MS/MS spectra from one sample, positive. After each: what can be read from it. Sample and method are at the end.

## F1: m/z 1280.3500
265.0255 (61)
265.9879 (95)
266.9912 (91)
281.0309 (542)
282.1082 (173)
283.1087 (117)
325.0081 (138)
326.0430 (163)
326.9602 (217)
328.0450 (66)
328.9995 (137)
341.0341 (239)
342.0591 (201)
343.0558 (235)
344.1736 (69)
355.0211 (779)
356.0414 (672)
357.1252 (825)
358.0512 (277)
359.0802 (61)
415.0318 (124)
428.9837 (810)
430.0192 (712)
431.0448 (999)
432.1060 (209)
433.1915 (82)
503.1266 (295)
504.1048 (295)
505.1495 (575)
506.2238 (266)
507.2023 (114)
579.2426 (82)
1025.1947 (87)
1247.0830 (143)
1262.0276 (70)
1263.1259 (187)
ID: Likely siloxane background ion. This scan alone may not settle the call. tR 26.1 min.

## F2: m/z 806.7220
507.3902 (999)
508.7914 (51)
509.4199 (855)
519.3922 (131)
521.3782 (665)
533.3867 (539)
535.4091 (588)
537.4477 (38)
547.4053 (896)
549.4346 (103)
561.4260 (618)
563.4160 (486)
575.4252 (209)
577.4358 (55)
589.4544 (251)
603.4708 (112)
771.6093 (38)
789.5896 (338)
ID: Tentative composition C50H96NO6+. Much of the strong signal is not assigned to this ion. tR 26.8 min.

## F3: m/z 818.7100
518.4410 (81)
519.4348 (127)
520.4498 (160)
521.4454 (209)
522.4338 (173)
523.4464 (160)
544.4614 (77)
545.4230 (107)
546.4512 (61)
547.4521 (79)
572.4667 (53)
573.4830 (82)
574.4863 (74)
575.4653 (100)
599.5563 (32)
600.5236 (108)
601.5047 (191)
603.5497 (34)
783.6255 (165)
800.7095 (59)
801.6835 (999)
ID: A weak lead: SM 41:1;O2, C46H93N2O6P, [M+NH4]+. tR 26.1 min.
Peak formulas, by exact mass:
  520.4498 C29H63NO4P+
  521.4454 C28H62N2O4P+
  601.5047 C34H70N2O4P+
  801.6835 C46H94N2O6P+

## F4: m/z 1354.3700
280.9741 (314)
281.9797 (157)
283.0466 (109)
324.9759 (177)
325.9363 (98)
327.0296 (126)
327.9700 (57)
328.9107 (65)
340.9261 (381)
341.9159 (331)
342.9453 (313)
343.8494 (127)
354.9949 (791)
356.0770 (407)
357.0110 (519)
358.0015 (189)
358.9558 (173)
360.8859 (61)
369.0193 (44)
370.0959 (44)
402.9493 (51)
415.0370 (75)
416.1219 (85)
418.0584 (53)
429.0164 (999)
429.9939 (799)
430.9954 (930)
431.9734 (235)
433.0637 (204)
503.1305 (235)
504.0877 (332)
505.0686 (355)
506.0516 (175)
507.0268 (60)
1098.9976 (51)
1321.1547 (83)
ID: Likely siloxane background ion. This scan alone may not settle the call. tR 26.3 min.

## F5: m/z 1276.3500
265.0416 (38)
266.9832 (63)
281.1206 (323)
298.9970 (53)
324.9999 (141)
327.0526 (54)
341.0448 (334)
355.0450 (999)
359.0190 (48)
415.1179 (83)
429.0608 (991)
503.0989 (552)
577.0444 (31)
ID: Likely siloxane background ion. This scan alone may not settle the call. tR 26.0 min.

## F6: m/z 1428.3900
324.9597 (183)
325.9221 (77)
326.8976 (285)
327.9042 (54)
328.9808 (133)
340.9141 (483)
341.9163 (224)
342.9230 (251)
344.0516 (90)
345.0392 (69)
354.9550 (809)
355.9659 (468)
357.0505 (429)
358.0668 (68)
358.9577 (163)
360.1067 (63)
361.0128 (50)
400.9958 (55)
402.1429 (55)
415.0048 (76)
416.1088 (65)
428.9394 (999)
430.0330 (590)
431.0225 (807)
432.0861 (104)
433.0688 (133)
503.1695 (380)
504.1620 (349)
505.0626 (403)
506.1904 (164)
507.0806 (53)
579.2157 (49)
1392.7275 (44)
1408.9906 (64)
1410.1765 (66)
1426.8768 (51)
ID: Likely siloxane background ion. This scan alone may not settle the call. tR 26.6 min.

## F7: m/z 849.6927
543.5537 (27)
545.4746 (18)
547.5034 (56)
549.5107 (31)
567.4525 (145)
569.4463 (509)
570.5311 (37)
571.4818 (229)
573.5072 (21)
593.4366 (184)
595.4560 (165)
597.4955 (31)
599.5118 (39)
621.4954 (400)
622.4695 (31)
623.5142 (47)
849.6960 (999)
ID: The ion is C53H94NaO6+. This scan alone may not settle the call. Much of the strong signal is not assigned to this ion. tR 26.7 min.

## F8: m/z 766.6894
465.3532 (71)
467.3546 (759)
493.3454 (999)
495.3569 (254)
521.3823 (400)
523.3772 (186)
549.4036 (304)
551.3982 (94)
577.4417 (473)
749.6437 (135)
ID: The ion is C47H92NO6+. This scan alone may not settle the call. Much of the strong signal is not assigned to this ion. tR 26.6 min.

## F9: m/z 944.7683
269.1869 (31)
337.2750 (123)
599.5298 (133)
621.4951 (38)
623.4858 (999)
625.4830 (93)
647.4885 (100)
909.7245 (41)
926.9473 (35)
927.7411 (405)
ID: The ion is C61H102NO6+. tR 26.4 min.

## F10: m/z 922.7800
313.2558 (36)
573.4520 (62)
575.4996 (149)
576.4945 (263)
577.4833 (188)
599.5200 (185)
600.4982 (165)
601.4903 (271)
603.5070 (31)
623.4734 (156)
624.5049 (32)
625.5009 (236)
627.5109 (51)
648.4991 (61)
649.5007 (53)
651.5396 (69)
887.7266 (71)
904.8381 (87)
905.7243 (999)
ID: Tentative composition C59H104NO6+. This scan alone may not settle the call. Much of the strong signal is not assigned to this ion. tR 26.9 min.

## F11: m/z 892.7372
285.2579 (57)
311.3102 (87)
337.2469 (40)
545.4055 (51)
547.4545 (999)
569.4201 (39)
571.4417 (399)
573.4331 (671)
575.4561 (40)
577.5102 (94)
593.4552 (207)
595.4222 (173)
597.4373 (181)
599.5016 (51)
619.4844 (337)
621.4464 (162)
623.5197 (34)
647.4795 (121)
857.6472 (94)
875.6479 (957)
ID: Tentative composition C57H98NO6+. tR 26.2 min.

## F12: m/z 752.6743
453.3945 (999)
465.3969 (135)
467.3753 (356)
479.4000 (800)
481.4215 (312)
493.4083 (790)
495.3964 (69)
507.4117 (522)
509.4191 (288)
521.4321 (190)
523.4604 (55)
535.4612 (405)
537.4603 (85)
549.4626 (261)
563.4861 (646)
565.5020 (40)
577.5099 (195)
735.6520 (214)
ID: Likely formula C46H86O6 ([M+NH4]+, ion C46H90NO6+). tR 26.2 min.

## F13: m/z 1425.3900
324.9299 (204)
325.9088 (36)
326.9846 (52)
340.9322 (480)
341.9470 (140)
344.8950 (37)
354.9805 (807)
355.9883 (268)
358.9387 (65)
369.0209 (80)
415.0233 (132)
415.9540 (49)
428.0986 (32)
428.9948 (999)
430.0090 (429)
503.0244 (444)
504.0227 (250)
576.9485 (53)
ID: Likely siloxane background ion. This scan alone may not settle the call. tR 26.6 min.

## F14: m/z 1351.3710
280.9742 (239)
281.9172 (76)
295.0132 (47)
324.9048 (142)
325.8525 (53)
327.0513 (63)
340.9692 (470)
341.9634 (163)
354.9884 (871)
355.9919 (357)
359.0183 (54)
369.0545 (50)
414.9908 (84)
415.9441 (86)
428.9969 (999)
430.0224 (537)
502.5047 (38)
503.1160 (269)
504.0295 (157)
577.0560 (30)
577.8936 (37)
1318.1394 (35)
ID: Likely siloxane background ion. This scan alone may not settle the call. tR 26.3 min.

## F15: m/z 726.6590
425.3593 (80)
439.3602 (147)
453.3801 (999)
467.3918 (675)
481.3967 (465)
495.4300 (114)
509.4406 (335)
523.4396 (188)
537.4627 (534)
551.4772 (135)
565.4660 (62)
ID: Tentative composition C44H88NO6+. Much of the strong signal is not assigned to this ion. tR 26.2 min.

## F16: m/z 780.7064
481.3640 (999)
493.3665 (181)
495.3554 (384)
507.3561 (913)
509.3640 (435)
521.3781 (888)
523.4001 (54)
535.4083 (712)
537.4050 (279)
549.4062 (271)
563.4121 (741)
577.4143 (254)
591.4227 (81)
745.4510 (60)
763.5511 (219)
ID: The ion is C48H94NO6+. This scan alone may not settle the call. Much of the strong signal is not assigned to this ion. tR 26.8 min.

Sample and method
Organism or sample type: Homo sapiens
Acquired on: LTQ Velos ETD
Clinical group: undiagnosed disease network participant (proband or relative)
Material: blood plasma
Method: LC-MS/MS lipidomics, positive mode
Study: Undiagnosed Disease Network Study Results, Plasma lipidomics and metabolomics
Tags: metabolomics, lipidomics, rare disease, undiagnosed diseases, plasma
